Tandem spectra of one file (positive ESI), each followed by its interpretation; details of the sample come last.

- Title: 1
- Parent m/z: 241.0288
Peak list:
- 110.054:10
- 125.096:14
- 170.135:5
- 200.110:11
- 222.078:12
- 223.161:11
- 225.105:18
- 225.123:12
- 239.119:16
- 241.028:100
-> Best ion formula, uncertain: C12H10NaO2S+. Another ion of the same compound would help confirm this. tR 4.4 min.

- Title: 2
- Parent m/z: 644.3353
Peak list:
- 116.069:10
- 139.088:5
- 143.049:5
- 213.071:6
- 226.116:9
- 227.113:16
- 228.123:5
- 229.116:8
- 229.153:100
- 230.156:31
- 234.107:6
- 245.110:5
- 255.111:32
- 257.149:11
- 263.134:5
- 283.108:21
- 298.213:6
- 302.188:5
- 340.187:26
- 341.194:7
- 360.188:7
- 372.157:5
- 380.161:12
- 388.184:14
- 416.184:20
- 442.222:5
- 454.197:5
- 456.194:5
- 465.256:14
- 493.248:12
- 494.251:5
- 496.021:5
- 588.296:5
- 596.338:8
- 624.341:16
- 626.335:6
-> By mass alone: 139.088 C7H11N2O+, 116.069 C5H10NO2+. No confident formula. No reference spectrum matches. tR 4.3 min.

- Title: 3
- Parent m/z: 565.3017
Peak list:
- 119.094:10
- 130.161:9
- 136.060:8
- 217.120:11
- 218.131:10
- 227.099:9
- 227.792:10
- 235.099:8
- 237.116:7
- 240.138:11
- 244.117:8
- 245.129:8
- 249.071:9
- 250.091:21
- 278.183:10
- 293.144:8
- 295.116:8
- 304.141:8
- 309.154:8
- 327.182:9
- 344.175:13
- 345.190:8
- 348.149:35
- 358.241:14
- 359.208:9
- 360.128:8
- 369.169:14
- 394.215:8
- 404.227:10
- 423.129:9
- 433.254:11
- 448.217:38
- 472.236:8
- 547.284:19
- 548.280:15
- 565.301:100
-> Losses from the precursor: NH3 to 548.280. By mass alone: 130.161 C8H20N+. No confident formula. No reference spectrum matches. tR 4.8 min.

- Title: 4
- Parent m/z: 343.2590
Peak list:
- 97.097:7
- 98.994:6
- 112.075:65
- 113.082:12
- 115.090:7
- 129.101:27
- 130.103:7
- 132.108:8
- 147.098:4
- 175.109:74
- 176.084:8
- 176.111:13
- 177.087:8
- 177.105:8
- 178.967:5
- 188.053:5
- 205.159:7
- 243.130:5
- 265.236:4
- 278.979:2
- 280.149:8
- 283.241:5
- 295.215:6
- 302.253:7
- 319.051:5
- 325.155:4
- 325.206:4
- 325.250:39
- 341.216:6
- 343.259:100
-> Best ion formula, uncertain: C18H35N2O4+. This scan alone may not settle the call. (p = 0.70). tR 4.7 min.
Peak formulas, by exact mass: m/z 112.075 C6H10NO+ | m/z 129.101 C6H13N2O+ | m/z 175.109 C7H15N2O3+ | m/z 177.087 C6H13N2O4+ | m/z 283.241 C16H31N2O2+ | m/z 325.250 C18H33N2O3+ | m/z 343.259 C18H35N2O4+ precursor

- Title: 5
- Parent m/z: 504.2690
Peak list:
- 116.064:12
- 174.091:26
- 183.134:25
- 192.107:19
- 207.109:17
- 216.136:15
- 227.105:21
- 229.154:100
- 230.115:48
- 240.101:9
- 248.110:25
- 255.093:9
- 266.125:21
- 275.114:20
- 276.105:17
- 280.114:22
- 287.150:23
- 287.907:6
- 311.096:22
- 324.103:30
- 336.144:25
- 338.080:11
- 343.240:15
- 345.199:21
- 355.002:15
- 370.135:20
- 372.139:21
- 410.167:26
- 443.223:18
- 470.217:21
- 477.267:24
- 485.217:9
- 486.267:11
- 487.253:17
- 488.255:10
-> Best ion formula, uncertain: C26H38N3O7+. This scan alone may not settle the call. (p = 0.79). tR 4.4 min.
Peak formulas, by exact mass: m/z 174.091 C11H12NO+ | m/z 229.154 C11H21N2O3+ | m/z 240.101 C15H14NO2+ | m/z 248.110 C10H18NO6+ | m/z 255.093 C18H11N2+ | m/z 266.125 C10H20NO7+ | m/z 275.114 C12H19O7+ | m/z 276.105 C11H18NO7+ | m/z 287.150 C14H23O6+ | m/z 336.144 C17H22NO6+ | m/z 343.240 C21H31N2O2+ | m/z 372.139 C20H22NO6+
Chance of each structure for C26H37N3O7 [M+H]+: 0.10 CCC(C)C(NC(=O)C1CCCN1C(=O)C(NC(=O)c1ccccc1OC(C)=O)C(C)CC)C(=O)O | 0.90 not listed

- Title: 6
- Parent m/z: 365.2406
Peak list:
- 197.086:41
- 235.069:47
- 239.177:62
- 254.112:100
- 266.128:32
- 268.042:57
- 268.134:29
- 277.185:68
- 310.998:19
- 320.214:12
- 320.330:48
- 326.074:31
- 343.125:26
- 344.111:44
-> Best ion formula, uncertain: C18H34N2NaO4+. Another ion of the same compound would help confirm this. tR 4.7 min.

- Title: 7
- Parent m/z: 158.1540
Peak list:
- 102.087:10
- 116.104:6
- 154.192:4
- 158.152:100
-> Best ion formula, uncertain: C9H20NO+. tR 4.4 min.

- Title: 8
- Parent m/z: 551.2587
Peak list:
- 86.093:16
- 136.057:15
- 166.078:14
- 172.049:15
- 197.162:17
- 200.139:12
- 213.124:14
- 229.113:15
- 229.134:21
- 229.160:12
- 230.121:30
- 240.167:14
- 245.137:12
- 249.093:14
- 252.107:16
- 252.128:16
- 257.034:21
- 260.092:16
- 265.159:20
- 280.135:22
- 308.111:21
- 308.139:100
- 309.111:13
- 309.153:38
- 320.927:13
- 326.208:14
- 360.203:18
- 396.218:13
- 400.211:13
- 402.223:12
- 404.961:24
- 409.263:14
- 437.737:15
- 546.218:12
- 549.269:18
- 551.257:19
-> Ion C28H35N6O6+, likely [M+H]+ of C28H34N6O6; structure open. Likely class: Carboxylic acids and derivatives. This scan alone may not settle the call. (p = 0.85). tR 4.5 min.
Peak formulas, by exact mass: m/z 200.139 C9H18N3O2+ | m/z 213.124 C10H17N2O3+ | m/z 229.113 C5H17N4O6+ | m/z 229.134 C14H17N2O+ | m/z 229.160 C16H21O+ | m/z 240.167 C7H22N5O4+ | m/z 252.107 C10H14N5O3+ | m/z 252.128 C7H18N5O5+ | m/z 280.135 C18H18NO2+ | m/z 308.139 C18H18N3O2+ | m/z 402.223 C23H32NO5+ | m/z 409.263 C24H33N4O2+ | m/z 551.257 C28H35N6O6+ precursor

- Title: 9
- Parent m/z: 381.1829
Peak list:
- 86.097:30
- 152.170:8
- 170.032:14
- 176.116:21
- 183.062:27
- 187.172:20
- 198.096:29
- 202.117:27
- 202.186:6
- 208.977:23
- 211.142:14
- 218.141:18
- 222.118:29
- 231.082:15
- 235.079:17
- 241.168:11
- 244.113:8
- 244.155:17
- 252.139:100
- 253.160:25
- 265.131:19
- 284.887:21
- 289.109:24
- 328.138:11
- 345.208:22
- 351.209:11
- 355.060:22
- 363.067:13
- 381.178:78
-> Losses from the precursor: HCl to 345.208, C5H7NO3 to 252.139. By mass alone: 86.097 C5H12N+. Often a marker: 86.097 (leucine or isoleucine immonium); isomers are possible. No confident formula. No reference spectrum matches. tR 4.8 min.

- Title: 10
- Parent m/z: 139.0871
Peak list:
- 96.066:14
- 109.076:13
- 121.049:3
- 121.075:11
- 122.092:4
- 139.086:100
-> Ion C7H11N2O+, likely [M+H]+ of C7H10N2O; structure open. (p = 0.80). tR 4.8 min.
Peak formulas, by exact mass: m/z 109.076 C6H9N2+ | m/z 121.075 C7H9N2+ | m/z 139.086 C7H11N2O+ precursor

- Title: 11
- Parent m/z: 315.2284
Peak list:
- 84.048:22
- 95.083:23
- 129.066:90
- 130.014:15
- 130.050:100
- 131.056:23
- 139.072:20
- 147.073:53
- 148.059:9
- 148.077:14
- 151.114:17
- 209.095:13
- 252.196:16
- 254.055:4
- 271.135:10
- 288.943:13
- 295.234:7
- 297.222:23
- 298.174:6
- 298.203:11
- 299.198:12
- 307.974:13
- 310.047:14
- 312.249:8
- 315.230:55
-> Ion C16H31N2O4+, likely [M+H]+ of C16H30N2O4; structure open. (p = 0.74). tR 4.5 min.
Peak formulas, by exact mass: m/z 129.066 C5H9N2O2+ | m/z 130.014 C4H4NO4+ | m/z 130.050 C5H8NO3+ | m/z 139.072 C3H11N2O4+ | m/z 148.059 C5H10NO4+ | m/z 252.196 C15H26NO2+ | m/z 298.203 C16H28NO4+ | m/z 299.198 C15H27N2O4+ | m/z 315.230 C16H31N2O4+ precursor
Chance of each structure for C16H30N2O4 [M+H]+: 0.39 5-amino-5-oxo-2-(undecanoylamino)pentanoic acid, CCCCCCCCCCC(=O)NC(CCC(N)=O)C(=O)O | 0.61 not listed

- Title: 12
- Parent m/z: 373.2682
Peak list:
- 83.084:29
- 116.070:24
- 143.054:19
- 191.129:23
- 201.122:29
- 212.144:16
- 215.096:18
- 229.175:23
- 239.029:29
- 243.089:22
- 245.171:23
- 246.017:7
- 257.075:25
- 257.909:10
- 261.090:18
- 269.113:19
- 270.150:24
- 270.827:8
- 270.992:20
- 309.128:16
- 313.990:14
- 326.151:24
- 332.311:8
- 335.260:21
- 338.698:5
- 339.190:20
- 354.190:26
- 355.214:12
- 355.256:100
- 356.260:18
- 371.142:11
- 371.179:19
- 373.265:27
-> Best ion formula, uncertain: C19H37N2O5+. Some main peaks are unassigned, so the spectrum may be mixed. tR 4.4 min.

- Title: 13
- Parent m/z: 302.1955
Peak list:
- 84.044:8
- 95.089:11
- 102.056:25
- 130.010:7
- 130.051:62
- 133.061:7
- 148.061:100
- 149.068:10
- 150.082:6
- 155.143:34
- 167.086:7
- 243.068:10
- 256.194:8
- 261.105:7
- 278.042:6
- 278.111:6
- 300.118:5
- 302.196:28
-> [M+H]+ of C15H27NO5, probably Glu-C10:0, CCCCCCCCCC(=O)NC(CCC(=O)O)C(=O)O. (p = 0.75). tR 4.5 min.
Peak formulas, by exact mass: m/z 84.044 C4H6NO+ | m/z 102.056 C4H8NO2+ | m/z 130.051 C5H8NO3+ | m/z 148.061 C5H10NO4+ (piece *NC(CCC(=O)O)C(=O)O) | m/z 155.143 C10H19O+ (piece *C(=O)CCCCCCCCC) | m/z 302.196 C15H28NO5+ precursor
Chance of each structure for C15H27NO5 [M+H]+: 0.75 Glu-C10:0, CCCCCCCCCC(=O)NC(CCC(=O)O)C(=O)O | 0.25 not listed

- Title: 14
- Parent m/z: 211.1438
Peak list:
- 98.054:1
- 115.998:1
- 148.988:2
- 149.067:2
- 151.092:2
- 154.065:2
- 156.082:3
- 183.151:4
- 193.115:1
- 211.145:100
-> Ion formula C11H19N2O2+; adduct and structure open. This scan alone may not settle the call. tR 4.7 min.

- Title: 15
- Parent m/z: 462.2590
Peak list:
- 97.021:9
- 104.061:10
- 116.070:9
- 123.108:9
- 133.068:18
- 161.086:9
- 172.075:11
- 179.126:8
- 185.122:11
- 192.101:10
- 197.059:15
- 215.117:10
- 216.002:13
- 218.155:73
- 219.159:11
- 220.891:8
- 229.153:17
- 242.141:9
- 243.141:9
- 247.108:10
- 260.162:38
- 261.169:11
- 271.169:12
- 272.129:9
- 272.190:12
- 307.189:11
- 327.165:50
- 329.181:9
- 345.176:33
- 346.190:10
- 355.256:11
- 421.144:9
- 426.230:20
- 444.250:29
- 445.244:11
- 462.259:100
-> Losses from the precursor: H2O to 444.250. Tentative formulas, best first: C24H36N3O6+ 0.58. If right, neutral C24H35N3O6, [M+H]+. Assuming C24H36N3O6+: fragments: 444.250 C24H34N3O5+, 346.190 C22H24N3O+, 345.176 C19H25N2O4+, 272.129 C16H18NO3+, 271.169 C18H23O2+, 261.169 C13H25O5+, 247.108 C13H15N2O3+, 229.153 C11H21N2O3+, 218.155 C14H20NO+, 215.117 C13H15N2O+, 197.059 C13H9O2+, 192.101 C11H14NO2+, 179.126 C8H19O4+, 172.075 C11H10NO+, 116.070 C5H10NO2+. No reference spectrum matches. tR 4.6 min.

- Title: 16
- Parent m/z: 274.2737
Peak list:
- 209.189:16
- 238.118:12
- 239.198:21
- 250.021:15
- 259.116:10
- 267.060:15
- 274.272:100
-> Best ion formula, uncertain: C16H36NO2+. This scan alone may not settle the call. tR 4.8 min.

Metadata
Organism: Staphylococcus epidermidis
Instrument: maXis
Study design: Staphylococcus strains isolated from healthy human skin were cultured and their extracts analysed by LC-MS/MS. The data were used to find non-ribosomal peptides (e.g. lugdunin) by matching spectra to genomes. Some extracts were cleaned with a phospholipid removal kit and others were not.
Medium: Tryptic Soy Broth
Material: bacterial culture supernatant extract
Setting: healthy human skin isolate
Extract: methanol
Data set: Staphylococcus healthy skin isolates
